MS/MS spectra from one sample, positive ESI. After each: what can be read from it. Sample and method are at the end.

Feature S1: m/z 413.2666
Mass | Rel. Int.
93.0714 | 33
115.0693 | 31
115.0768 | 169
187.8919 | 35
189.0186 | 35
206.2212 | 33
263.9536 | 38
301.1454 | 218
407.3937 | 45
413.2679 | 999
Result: Best ion formula, uncertain: C24H38NaO4+. Observed at 312 s.

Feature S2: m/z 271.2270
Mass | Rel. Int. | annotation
81.0704 | 548 | C6H9+
83.0861 | 608 | C6H11+
85.0661 | 83 | 
90.0555 | 496 | 
93.0709 | 45 | C7H9+
95.0860 | 999 | C7H11+
96.0902 | 101 | 
97.1016 | 424 | C7H13+
107.0862 | 159 | C8H11+
109.1015 | 751 | C8H13+
111.1172 | 210 | C8H15+
121.1014 | 213 | C9H13+
123.1185 | 321 | 
133.1032 | 93 | 
135.0821 | 118 | 
135.1167 | 347 | C10H15+
137.1328 | 177 | C10H17+
147.1187 | 100 | 
151.1501 | 86 | 
161.1344 | 100 | 
207.2140 | 150 | 
214.1626 | 107 | 
217.1950 | 214 | C16H25+ (loss of 3 H2O)
225.2227 | 61 | C15H29O+ (loss of CH2O2)
230.1432 | 83 | 
235.2055 | 171 | C16H27O+ (loss of 2 H2O)
253.2199 | 132 | 
271.2273 | 656 | C16H31O3+ precursor
Result: Likely formula C16H30O3 ([M+H]+, ion C16H31O3+). Observed at 313 s.

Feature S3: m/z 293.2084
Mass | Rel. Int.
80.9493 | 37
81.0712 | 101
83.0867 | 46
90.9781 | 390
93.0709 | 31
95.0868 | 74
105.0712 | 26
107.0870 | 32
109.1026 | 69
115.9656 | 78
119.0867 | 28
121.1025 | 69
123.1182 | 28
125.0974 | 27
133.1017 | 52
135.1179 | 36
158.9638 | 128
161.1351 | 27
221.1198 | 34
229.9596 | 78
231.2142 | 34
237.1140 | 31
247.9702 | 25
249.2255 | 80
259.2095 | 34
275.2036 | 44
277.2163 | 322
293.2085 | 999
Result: Best ion formula, uncertain: C16H30NaO3+. This ion alone may not settle the call. Observed at 313 s.

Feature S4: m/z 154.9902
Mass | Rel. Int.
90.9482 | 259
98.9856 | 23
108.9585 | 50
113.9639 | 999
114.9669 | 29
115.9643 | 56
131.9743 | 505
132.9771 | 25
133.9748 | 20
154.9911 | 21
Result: Likely inorganic or metal-containing ion. Observed at 314 s.

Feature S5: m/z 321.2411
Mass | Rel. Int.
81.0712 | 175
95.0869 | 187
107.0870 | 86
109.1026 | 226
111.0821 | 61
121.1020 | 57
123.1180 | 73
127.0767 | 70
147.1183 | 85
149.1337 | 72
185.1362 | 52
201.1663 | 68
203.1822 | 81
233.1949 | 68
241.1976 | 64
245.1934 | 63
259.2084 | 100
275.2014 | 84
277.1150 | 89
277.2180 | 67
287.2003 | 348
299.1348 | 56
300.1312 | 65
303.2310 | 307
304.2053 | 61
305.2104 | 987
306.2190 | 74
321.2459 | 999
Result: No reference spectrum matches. No formula scored well. Mass differences fit H2O to 303.2310. Small ions: 121.1020 C9H13+. Observed at 315 s.

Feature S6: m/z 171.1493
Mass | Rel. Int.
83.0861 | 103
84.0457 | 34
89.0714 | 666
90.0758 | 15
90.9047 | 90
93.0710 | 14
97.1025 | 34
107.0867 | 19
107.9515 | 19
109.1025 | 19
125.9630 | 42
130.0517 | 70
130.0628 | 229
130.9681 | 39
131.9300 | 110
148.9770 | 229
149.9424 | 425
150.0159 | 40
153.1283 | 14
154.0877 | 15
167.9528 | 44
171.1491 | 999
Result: Likely formula C9H18N2O ([M+H]+, ion C9H19N2O+). Observed at 315 s.

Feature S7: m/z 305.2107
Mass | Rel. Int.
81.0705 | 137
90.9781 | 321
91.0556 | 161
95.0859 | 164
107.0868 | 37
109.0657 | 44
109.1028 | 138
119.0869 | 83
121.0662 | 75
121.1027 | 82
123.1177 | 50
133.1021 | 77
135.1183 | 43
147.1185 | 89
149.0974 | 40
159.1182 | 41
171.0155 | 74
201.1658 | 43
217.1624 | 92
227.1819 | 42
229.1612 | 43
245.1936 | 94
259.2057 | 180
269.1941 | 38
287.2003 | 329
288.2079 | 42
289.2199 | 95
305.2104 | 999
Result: Best ion formula, uncertain: C19H29O3+. Observed at 316 s.

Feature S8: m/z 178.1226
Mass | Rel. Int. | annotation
81.0712 | 21 | 
88.0228 | 32 | 
91.0546 | 121 | C7H7+ (loss of C4H9NO)
95.0869 | 23 | 
113.9641 | 51 | 
116.9735 | 22 | 
119.0493 | 398 | C8H7O+ (loss of C3H9N)
120.0528 | 45 | 
121.0662 | 20 | 
128.9522 | 28 | 
131.9756 | 33 | 
132.9602 | 8 | 
138.9946 | 22 | 
146.9631 | 30 | 
155.9746 | 67 | 
161.1338 | 10 | 
178.1225 | 999 | C11H16NO+ precursor
Result: Composition C11H16NO+; not identified further. A better scan would help confirm this. Observed at 316 s.

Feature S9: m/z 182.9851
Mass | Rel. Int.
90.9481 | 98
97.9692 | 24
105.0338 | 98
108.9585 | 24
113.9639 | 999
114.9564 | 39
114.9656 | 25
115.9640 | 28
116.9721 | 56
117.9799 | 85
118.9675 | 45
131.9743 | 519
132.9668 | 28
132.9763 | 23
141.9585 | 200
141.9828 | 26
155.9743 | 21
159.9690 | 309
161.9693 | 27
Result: Likely inorganic or metal-containing ion. Observed at 317 s.

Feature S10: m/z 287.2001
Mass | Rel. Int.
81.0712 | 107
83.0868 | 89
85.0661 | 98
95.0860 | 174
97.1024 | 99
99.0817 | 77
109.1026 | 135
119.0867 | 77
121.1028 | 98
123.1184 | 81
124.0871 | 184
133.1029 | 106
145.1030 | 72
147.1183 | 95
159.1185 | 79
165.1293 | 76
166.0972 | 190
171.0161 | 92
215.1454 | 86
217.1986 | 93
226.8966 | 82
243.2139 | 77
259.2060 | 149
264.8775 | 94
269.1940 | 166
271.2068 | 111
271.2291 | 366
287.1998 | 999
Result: Composition C19H27O2+; not identified further. This ion alone may not settle the call. Observed at 317 s.

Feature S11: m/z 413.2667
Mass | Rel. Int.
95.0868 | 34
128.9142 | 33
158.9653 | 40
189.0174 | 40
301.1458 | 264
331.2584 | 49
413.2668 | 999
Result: Tentatively Dioctyl Phthalate, CCCCCCCCOC(=O)c1ccccc1C(=O)OCCCCCCCC or a related isomer (C24H38O4, [M+Na]+). Observed at 318 s.

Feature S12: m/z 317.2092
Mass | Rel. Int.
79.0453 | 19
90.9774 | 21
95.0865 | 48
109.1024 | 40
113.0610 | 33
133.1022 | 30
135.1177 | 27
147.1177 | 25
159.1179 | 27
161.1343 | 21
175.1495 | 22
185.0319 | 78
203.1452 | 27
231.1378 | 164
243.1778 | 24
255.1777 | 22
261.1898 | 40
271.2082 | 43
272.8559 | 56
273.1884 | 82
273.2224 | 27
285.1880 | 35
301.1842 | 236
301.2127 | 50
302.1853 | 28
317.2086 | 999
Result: Best ion formula, uncertain: C18H30NaO3+. A better scan would help confirm this. Observed at 318 s.

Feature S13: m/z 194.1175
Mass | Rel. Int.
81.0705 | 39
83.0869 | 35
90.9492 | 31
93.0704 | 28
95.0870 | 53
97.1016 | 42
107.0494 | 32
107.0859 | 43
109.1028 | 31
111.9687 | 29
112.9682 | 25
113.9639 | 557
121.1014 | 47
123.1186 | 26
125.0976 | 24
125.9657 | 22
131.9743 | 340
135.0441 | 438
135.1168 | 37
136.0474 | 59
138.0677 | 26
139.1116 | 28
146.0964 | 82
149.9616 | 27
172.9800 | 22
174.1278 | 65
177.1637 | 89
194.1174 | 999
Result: Composition C11H16NO2+; not identified further. A better scan would help confirm this. Observed at 319 s.

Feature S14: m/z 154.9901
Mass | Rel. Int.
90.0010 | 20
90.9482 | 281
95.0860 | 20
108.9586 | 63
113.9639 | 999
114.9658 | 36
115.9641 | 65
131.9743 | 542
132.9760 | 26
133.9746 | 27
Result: Likely inorganic or metal-containing ion. Observed at 320 s.

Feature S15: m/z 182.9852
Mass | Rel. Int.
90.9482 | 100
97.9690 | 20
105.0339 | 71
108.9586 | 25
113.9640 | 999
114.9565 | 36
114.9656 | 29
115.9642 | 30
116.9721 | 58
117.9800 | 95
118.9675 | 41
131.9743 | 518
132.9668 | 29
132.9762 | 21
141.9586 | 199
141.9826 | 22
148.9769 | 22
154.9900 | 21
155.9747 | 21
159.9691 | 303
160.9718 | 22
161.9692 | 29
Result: Likely inorganic or metal-containing ion. Observed at 323 s.

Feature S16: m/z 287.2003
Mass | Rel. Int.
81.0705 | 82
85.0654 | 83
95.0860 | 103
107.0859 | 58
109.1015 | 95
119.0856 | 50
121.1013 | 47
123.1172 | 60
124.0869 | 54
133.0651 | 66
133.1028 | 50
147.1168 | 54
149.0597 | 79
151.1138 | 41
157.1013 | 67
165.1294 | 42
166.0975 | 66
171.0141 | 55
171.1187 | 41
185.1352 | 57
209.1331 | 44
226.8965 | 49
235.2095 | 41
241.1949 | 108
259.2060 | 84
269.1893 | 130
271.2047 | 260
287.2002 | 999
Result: Composition C19H27O2+; not identified further. This ion alone may not settle the call. Observed at 323 s.

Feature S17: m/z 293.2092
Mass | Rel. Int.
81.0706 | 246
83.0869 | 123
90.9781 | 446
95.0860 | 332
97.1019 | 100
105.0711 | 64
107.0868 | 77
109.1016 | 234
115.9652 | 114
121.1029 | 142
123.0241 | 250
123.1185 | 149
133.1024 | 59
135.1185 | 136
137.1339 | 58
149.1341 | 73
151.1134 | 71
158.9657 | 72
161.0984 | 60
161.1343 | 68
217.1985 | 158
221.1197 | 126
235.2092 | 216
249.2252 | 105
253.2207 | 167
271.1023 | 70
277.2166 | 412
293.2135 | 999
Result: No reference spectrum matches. No formula scored well. Small ions: 109.1016 C8H13+, 97.1019 C7H13+, 95.0860 C7H11+, 81.0706 C6H9+. Observed at 325 s.

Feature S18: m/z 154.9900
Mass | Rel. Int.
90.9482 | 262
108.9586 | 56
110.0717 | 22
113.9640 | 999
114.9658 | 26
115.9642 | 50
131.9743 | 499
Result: Likely inorganic or metal-containing ion. Observed at 326 s.

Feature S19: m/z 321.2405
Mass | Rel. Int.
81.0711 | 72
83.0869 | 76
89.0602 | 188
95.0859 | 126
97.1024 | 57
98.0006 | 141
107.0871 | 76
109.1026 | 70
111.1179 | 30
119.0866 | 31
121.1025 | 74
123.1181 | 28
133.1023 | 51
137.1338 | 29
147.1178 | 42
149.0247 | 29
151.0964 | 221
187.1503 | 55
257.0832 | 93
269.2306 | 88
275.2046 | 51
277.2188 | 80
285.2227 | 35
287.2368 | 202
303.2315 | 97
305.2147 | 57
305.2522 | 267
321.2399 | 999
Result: Likely formula C18H34O3 ([M+Na]+, ion C18H34NaO3+). Observed at 328 s.

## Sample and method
Organism or sample type: Homo sapiens
MS platform: Q Exactive
Preparation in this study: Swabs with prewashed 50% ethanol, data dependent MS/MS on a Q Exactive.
Extract: 50% ethanol swab
Material: skin or object surface swab
Title: MS Group 4 Person 4.1 through 4.4
